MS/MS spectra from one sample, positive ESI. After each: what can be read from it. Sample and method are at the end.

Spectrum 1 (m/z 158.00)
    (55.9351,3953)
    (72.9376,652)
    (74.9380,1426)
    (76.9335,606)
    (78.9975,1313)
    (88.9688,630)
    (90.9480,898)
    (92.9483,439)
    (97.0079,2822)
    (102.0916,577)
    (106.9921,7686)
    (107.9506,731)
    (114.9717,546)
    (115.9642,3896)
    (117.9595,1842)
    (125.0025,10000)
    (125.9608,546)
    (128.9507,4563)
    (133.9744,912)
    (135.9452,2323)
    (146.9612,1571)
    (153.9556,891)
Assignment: Likely inorganic or metal-containing ion. Eluted at 254 s.

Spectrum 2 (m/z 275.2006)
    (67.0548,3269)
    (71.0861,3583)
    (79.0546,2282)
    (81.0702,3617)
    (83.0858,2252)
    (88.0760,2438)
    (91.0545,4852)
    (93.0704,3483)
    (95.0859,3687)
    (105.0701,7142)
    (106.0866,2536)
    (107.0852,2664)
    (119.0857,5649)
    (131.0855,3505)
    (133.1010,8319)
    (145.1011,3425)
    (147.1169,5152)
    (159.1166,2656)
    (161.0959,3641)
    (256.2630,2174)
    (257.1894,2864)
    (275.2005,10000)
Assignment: Fragments with one fitting formula: 159.1166 C12H15+, 147.1169 C11H15+, 145.1011 C11H13+, 131.0855 C10H11+, 119.0857 C9H11+, 107.0852 C8H11+, 105.0701 C8H9+, 95.0859 C7H11+, 93.0704 C7H9+, 91.0545 C7H7+, 83.0858 C6H11+, 81.0702 C6H9+, 79.0546 C6H7+, 71.0861 C5H11+, 67.0548 C5H7+. Possible markers: 91.0545 (benzyl or tropylium). Eluted at 260 s.

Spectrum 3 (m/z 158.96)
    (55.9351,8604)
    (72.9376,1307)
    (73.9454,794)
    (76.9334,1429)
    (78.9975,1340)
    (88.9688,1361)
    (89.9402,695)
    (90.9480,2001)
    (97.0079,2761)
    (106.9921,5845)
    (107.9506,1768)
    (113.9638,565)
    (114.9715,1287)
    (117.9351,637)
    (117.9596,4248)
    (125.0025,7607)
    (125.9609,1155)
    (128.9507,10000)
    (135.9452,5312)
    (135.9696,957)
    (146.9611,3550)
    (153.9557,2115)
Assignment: Likely inorganic or metal-containing ion. Eluted at 260 s.

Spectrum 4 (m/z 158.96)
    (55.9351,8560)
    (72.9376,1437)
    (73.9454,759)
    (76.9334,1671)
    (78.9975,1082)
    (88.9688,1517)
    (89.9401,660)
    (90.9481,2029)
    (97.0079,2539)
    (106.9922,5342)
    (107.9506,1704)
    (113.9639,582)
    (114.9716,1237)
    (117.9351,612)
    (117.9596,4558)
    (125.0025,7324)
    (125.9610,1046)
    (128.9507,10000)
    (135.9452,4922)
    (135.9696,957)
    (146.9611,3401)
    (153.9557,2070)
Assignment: Likely inorganic or metal-containing ion. Eluted at 257 s.

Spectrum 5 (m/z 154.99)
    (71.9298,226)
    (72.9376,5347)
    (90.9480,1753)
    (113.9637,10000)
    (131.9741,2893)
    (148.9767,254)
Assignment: Likely inorganic or metal-containing ion. Eluted at 250 s.

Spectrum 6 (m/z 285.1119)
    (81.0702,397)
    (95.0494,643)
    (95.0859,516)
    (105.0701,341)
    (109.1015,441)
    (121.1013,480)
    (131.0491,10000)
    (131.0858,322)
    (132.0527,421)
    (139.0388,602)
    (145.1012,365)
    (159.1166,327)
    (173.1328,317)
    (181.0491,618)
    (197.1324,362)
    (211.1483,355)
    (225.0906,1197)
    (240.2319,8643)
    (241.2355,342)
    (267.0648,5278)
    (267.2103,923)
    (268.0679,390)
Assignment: Fragments with one fitting formula: 95.0859 C7H11+, 95.0494 C6H7O+. Eluted at 258 s.

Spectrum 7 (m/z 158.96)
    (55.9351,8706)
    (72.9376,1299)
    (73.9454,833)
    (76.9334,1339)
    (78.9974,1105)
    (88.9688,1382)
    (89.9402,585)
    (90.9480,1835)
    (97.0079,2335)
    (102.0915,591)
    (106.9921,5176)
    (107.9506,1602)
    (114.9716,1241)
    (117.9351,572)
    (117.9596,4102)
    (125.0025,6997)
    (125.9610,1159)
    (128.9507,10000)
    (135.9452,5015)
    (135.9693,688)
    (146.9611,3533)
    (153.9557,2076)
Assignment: Likely inorganic or metal-containing ion. Eluted at 250 s.

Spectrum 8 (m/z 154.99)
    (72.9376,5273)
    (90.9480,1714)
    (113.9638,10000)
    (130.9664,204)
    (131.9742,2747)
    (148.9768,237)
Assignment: Likely inorganic or metal-containing ion. Eluted at 257 s.

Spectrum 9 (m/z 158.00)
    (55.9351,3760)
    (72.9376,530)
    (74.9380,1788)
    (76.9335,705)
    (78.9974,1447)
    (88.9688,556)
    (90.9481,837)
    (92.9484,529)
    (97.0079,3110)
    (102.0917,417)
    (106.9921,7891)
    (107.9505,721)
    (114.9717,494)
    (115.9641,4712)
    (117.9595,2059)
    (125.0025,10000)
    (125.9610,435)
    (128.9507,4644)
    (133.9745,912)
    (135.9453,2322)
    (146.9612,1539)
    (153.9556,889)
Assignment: Likely inorganic or metal-containing ion. Eluted at 257 s.

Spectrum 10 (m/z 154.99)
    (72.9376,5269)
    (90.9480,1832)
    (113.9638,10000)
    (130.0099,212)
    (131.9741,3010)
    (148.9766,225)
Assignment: Likely inorganic or metal-containing ion. Eluted at 254 s.

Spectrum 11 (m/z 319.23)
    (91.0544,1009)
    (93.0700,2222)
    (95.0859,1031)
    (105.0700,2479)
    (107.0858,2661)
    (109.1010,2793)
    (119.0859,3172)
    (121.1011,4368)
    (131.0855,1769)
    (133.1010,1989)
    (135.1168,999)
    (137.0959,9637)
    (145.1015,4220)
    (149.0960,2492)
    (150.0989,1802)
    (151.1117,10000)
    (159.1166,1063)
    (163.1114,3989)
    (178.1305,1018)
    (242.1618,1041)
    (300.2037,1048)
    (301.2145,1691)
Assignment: Fragments with one fitting formula: 119.0859 C9H11+, 109.1010 C8H13+, 107.0858 C8H11+, 105.0700 C8H9+, 95.0859 C7H11+, 93.0700 C7H9+, 91.0544 C7H7+. Eluted at 249 s.

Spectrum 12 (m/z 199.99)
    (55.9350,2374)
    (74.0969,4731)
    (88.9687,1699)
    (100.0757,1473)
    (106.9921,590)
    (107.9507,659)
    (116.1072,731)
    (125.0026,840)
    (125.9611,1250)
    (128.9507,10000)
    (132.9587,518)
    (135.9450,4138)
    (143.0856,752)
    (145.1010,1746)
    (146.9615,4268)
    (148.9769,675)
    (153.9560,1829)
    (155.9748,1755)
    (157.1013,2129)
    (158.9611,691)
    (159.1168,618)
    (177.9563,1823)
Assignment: Reads as iron adduct ion (FeC4H13O3Cl+). Eluted at 249 s.

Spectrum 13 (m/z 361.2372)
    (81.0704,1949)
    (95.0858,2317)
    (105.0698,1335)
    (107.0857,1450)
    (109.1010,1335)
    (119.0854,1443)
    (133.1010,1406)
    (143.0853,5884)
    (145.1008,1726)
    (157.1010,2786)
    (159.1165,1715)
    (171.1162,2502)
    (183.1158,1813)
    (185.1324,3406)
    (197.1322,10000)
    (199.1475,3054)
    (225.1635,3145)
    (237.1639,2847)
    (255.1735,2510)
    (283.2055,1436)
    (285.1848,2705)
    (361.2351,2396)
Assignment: Fragments with one fitting formula: 159.1165 C12H15+, 157.1010 C12H13+, 145.1008 C11H13+, 143.0853 C11H11+, 119.0854 C9H11+, 109.1010 C8H13+, 107.0857 C8H11+, 105.0698 C8H9+, 95.0858 C7H11+, 81.0704 C6H9+. Eluted at 254 s.

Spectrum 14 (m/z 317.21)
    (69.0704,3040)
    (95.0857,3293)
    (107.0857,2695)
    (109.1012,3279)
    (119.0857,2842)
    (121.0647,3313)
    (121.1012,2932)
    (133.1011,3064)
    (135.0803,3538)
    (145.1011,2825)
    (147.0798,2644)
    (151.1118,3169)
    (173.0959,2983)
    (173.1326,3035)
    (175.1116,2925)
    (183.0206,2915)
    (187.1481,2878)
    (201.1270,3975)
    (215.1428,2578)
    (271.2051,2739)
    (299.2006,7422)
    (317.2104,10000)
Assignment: Fragments with one fitting formula: 173.1326 C13H17+, 145.1011 C11H13+, 119.0857 C9H11+, 109.1012 C8H13+, 107.0857 C8H11+, 95.0857 C7H11+, 69.0704 C5H9+. Eluted at 259 s.

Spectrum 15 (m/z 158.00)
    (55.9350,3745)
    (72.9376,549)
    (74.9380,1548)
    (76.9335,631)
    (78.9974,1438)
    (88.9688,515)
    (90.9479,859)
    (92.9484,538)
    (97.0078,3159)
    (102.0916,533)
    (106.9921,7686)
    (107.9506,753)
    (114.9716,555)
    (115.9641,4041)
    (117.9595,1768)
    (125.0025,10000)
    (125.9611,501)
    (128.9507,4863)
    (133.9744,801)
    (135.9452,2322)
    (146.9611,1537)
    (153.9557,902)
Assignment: Likely inorganic or metal-containing ion. Eluted at 250 s.

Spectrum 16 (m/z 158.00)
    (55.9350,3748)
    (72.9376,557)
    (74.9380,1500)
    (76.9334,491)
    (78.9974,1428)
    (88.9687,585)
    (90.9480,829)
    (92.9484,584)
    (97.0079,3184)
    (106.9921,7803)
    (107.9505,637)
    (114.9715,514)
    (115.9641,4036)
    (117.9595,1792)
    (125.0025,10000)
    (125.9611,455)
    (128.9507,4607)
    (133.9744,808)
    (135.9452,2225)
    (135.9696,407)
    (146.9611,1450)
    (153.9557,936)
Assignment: Likely inorganic or metal-containing ion. Eluted at 261 s.

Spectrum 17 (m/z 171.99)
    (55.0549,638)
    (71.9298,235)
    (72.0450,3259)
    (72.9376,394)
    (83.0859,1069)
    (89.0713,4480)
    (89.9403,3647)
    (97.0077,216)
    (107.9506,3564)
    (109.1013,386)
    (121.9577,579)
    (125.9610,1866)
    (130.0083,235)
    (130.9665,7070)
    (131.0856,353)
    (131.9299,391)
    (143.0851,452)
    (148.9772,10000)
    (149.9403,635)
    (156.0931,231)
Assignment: Likely inorganic or metal-containing ion. Eluted at 255 s.

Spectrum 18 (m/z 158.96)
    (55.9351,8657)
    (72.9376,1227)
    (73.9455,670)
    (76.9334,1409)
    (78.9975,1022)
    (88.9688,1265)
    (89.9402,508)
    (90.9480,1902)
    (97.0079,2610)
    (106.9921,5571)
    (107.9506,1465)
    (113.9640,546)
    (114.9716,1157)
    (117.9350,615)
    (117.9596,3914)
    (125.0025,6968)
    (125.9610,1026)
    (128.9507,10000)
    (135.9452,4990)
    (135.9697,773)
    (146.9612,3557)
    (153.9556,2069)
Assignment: Likely inorganic or metal-containing ion. Eluted at 253 s.

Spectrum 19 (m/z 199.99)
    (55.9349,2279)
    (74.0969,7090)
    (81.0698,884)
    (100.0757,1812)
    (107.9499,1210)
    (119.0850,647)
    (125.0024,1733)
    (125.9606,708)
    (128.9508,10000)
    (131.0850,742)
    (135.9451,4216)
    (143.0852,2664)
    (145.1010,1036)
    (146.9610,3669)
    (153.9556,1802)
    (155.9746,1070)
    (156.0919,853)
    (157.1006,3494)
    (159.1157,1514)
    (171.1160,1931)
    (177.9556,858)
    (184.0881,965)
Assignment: Reads as iron adduct ion (FeC4H13O3Cl+). Eluted at 263 s.

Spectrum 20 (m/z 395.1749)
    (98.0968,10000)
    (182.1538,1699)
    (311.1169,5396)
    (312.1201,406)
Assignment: Fragments with one fitting formula: 98.0968 C6H12N+. Eluted at 258 s.

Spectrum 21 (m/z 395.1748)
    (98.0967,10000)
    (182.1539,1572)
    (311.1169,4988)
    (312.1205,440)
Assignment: Fragments with one fitting formula: 98.0967 C6H12N+. Eluted at 262 s.

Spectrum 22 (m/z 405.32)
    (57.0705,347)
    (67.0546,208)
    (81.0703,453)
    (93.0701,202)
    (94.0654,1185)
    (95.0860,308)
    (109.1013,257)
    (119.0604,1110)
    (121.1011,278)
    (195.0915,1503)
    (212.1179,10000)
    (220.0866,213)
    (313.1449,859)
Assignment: Fragments with one fitting formula: 119.0604 C7H7N2+, 94.0654 C6H8N+. Eluted at 251 s.

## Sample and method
Organism: Euphorbiaceae
Mass spectrometer: Q-Exactive Plus
Preparation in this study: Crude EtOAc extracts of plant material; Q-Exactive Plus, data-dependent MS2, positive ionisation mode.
Extract: ethyl acetate
Setting: New Caledonia
Method: Q-Exactive Plus, ddMS2, positive mode
Material: plant crude extract
Project: New Caledonian Euphorbiaceae part1
